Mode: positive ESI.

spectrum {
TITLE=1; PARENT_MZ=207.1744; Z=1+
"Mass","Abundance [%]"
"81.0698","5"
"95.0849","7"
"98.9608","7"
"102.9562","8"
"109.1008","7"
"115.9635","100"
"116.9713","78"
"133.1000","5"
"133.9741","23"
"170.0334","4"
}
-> Best ion formula, uncertain: C14H23O+. Much of the strong signal is not assigned to this ion. Elutes at 925 s.

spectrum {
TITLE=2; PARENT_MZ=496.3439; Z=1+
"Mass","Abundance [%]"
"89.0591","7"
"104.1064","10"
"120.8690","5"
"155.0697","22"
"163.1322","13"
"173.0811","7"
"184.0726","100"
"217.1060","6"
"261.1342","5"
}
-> By mass alone: 173.0811 C9H9N4+, 163.1322 C8H19O3+, 155.0697 C8H11O3+, 104.1064 C5H14NO+, 89.0591 C4H9O2+. No confident formula. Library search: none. Elutes at 952 s.

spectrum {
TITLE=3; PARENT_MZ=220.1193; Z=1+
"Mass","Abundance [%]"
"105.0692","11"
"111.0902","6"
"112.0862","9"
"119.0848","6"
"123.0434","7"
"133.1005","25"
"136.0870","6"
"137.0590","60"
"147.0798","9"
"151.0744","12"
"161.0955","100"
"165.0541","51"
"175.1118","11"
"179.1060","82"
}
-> By mass alone: 112.0862 C5H10N3+. No confident formula. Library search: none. Elutes at 956 s.

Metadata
Organism or sample type: Sorghum bicolor
Mass spectrometer: Orbitrap Fusion
Study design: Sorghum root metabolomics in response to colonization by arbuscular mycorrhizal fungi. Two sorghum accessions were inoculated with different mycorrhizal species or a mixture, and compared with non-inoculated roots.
Strain: accession PI56
Material: root
Method: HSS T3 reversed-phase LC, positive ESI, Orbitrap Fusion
Project: Sorghum Root Metabolomics
